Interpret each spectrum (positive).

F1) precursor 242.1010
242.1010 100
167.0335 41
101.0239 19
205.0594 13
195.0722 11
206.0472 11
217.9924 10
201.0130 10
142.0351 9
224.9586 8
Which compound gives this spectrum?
Composition C9H17NNaO5+; not identified further. Another ion of the same compound would help confirm this. RT 1.3 min.

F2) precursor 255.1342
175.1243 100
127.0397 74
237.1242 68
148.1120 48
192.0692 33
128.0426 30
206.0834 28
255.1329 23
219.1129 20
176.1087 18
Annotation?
[M+H]+ of C12H18N2O4; probably pyrraline, NC(CCCCn1c(C=O)ccc1CO)C(=O)O or a near isomer. (p = 0.75). RT 1.4 min.
Chance of each structure for C12H18N2O4 [M+H]+: pyrraline, NC(CCCCn1c(C=O)ccc1CO)C(=O)O, p=43% | other, p=57%

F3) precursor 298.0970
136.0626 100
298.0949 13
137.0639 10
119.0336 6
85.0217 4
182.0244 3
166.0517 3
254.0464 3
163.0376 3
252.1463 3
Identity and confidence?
Tentatively 5'-methylthioadenosine, CSCC1OC(n2cnc3c(N)ncnc32)C(O)C1O or a related isomer (C11H15N5O3S, [M+H]+). (p = 0.60). RT 2.6 min.
Chance of each structure for C11H15N5O3S [M+H]+: 5'-methylthioadenosine, CSCC1OC(n2cnc3c(N)ncnc32)C(O)C1O, p=34% | other, p=66%

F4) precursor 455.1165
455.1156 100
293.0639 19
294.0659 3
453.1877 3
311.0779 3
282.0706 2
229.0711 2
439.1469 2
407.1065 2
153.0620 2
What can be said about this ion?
Likely formula C18H24O12 ([M+Na]+, ion C18H24NaO12+). A better scan would help confirm this. (p = 0.71). RT 2.3 min.
Chance of each structure for C18H24O12 [M+Na]+: Griselinoside, COC(=O)C1=COC(OC2OC(CO)C(O)C(O)C2O)C2C(C(=O)OC)CC(=O)C12, p=23% | Asperulosidic acid, CC(=O)OCC1=CC(O)C2C(C(=O)O)=COC(OC3OC(CO)C(O)C(O)C3O)C12, p=5% | other, p=72%

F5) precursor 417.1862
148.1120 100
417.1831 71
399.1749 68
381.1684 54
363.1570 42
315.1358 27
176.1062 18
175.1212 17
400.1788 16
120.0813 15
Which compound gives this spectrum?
Neutral losses: H2O to 399.1749, 3 H2O to 363.1570. Small ions: 148.1120 C10H14N+, 120.0813 C8H10N+. Often a marker: 120.0813 (phenylalanine immonium); isomers are possible. RT 1.6 min.

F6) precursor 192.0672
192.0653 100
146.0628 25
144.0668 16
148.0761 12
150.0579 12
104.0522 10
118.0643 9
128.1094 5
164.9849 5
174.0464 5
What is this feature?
Best ion formula, uncertain: C10H10NO3+. A better scan would help confirm this. RT 2.0 min.

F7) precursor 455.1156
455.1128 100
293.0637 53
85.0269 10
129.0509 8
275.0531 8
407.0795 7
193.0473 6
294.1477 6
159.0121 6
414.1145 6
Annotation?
Neutral losses: C6H10O5 to 293.0637, C6H12O6 to 275.0531. RT 1.7 min.

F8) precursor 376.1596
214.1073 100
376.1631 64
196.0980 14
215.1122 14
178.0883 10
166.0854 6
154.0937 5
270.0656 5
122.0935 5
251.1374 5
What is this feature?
Neutral losses: C6H10O5 to 214.1073, C6H12O6 to 196.0980. RT 2.1 min.

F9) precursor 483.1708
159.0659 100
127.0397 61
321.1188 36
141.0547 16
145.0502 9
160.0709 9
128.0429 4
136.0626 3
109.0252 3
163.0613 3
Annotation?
Likely formula C19H30O14 ([M+H]+, ion C19H31O14+). (p = 0.87). RT 2.6 min.

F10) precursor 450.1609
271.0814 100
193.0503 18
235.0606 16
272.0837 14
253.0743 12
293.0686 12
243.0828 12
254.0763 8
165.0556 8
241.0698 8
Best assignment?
Likely formula C18H24O12 ([M+NH4]+, ion C18H28NO12+). (p = 0.84). RT 2.3 min.

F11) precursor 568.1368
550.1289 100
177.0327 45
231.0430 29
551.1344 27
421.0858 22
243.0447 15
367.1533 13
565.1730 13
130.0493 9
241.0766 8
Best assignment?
Formula candidates: C30H22N3O9+, score 0.12. Neutral losses: H2O to 550.1289. RT 1.3 min.

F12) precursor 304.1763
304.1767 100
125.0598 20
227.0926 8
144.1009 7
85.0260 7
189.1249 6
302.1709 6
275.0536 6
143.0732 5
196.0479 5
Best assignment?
Composition C14H26NO6+; not identified further. A better scan would help confirm this. RT 2.5 min.

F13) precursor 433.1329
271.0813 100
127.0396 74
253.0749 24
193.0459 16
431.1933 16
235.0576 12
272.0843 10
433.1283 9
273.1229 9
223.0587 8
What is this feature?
Likely formula C18H24O12 ([M+H]+, ion C18H25O12+). A better scan would help confirm this. (p = 0.75). RT 2.4 min.

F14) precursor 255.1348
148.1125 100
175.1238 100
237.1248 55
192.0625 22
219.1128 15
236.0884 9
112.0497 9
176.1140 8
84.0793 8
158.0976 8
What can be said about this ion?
Tentatively pyrraline, NC(CCCCn1c(C=O)ccc1CO)C(=O)O (C12H18N2O4, [M+H]+). (p = 0.63). RT 1.8 min.
Chance of each structure for C12H18N2O4 [M+H]+: pyrraline, NC(CCCCn1c(C=O)ccc1CO)C(=O)O, p=63% | NCCCCC(C(=O)O)n1c(C=O)ccc1CO (in silico), p=3% | other, p=34%

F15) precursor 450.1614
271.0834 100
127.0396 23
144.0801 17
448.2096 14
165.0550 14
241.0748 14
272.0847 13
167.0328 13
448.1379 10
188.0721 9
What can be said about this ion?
Likely formula C18H24O12 ([M+NH4]+, ion C18H28NO12+). (p = 0.84). RT 1.9 min.
Chance of each structure for C18H24O12 [M+NH4]+: Griselinoside, COC(=O)C1=COC(OC2OC(CO)C(O)C(O)C2O)C2C(C(=O)OC)CC(=O)C12, p=29% | other, p=71%

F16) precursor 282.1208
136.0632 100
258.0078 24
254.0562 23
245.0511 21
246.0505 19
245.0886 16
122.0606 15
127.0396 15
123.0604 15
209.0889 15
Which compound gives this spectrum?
Best ion formula, uncertain: C11H16N5O4+. RT 2.3 min.

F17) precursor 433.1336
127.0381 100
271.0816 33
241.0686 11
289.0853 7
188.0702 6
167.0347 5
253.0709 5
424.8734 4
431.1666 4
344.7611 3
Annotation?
Best ion formula, uncertain: C18H25O12+. (p = 0.60). RT 1.7 min.

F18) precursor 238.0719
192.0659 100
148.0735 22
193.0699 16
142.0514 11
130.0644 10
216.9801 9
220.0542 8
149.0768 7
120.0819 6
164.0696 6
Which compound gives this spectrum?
Likely formula C11H11NO5 ([M+H]+, ion C11H12NO5+). (p = 0.75). RT 2.0 min.

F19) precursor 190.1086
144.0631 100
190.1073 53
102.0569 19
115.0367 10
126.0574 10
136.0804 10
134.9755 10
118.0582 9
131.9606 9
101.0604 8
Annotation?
Composition C8H16NO4+; not identified further. A better scan would help confirm this. Some main peaks are unassigned, so the spectrum may be mixed. RT 2.6 min.

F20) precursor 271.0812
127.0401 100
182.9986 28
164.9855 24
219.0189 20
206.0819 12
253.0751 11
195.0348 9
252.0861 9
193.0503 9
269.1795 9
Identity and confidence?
Best ion formula, uncertain: C12H15O7+. (p = 0.60). RT 1.4 min.

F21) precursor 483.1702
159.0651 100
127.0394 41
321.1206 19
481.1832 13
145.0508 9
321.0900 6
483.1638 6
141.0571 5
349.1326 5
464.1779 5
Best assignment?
Likely formula C19H30O14 ([M+H]+, ion C19H31O14+). A better scan would help confirm this. (p = 0.82). RT 2.2 min.

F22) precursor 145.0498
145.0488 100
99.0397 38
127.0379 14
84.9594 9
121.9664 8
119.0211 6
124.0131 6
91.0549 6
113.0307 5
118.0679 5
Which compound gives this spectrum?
Composition C6H9O4+; not identified further. Possibly formed in the source. RT 2.1 min.

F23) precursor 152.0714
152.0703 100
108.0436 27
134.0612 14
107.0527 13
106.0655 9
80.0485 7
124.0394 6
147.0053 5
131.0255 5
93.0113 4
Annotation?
Composition C8H10NO2+; not identified further. A better scan would help confirm this. (p = 0.98). RT 2.7 min.
Chance of each structure for C8H11NO3 [M+H-H2O]+: 1-(2-hydroxyethyl)-5-(hydroxymethyl)pyrrole-2-carbaldehyde, O=Cc1ccc(CO)n1CCO, p=36% | other, p=64%

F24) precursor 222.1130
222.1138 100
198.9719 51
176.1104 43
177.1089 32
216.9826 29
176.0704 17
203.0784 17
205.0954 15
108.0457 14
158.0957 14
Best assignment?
Likely formula C12H15NO3 ([M+H]+, ion C12H16NO3+). RT 1.4 min.

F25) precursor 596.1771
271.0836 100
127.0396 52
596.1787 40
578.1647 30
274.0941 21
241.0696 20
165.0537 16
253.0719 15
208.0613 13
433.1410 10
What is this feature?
Formula candidates: C30H30NO12+, score 0.79; C25H30N3O14+, score 0.09. Top candidate: [M+H]+ of C30H29NO12. If C30H30NO12+: peaks explained: 578.1647 C30H28NO11+, 274.0941 C11H16NO7+, 271.0836 C12H15O7+, 241.0696 C11H13O6+, 165.0537 C9H9O3+, 127.0396 C6H7O3+. Neutral losses: H2O to 578.1647. RT 1.9 min.

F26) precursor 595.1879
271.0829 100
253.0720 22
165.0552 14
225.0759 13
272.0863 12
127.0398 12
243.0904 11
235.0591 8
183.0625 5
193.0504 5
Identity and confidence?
Best ion formula, uncertain: C24H35O17+. (p = 0.69). RT 2.7 min.

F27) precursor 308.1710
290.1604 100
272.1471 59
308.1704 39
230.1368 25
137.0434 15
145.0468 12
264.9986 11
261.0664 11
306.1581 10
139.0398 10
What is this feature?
Neutral losses: H2O to 290.1604. RT 2.4 min.

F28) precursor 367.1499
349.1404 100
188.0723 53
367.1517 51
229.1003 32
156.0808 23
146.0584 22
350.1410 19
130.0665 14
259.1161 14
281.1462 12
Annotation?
[M+H]+ of C17H22N2O7; probably 1-beta-D-Glucopyranosyl-L-tryptophan, NC(Cc1cn(C2OC(CO)C(O)C(O)C2O)c2ccccc12)C(=O)O or a near isomer. A better scan would help confirm this. (p = 0.75). RT 1.5 min.
Chance of each structure for C17H22N2O7 [M+H]+: 1-beta-D-Glucopyranosyl-L-tryptophan, NC(Cc1cn(C2OC(CO)C(O)C(O)C2O)c2ccccc12)C(=O)O, p=41% | Tryptophan 2-C-mannoside, NC(Cc1c(C2OC(CO)C(O)C(O)C2O)[nH]c2ccccc12)C(=O)O, p=8% | NC(Cc1c[nH]c2ccccc12)C(=O)OC1C(O)OC(CO)C(O)C1O, p=3% | other, p=48%

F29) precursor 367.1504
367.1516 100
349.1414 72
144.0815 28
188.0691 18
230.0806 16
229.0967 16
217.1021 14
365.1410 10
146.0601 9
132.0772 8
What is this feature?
Main product ions: 349.1414 C17H21N2O6+, 230.0806 C13H12NO3+, 229.0967 C13H13N2O2+, 146.0601 C9H8NO+, 144.0815 C10H10N+. Best ion formula, uncertain: C17H23N2O7+. (p = 0.60). RT 2.2 min.

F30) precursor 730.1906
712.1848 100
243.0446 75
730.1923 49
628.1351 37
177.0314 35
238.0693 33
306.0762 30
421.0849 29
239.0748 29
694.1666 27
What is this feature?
Neutral losses: H2O to 712.1848, 2 H2O to 694.1666. RT 1.9 min.

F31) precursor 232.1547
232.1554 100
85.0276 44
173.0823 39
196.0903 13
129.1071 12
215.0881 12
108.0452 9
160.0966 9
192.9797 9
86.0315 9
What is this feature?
Composition C11H22NO4+; not identified further. RT 1.4 min.

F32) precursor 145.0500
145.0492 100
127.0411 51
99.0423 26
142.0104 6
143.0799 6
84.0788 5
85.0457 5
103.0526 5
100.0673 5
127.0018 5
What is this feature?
Best ion formula, uncertain: C6H9O4+. RT 1.5 min.

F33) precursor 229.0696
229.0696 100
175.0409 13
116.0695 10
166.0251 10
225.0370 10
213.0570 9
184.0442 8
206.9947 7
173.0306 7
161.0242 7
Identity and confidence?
Not annotated. RT 2.3 min.

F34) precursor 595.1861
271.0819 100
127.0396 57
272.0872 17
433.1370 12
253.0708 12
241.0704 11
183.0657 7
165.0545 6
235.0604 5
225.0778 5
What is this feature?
Best ion formula, uncertain: C24H35O17+. A better scan would help confirm this. (p = 0.81). RT 2.1 min.

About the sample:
Organism or sample type: Mus musculus
Acquired on: maXis
Preparation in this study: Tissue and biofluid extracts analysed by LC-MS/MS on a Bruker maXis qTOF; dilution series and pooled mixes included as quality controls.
This injection: material: liver; treatment: saline, Streptococcus
Data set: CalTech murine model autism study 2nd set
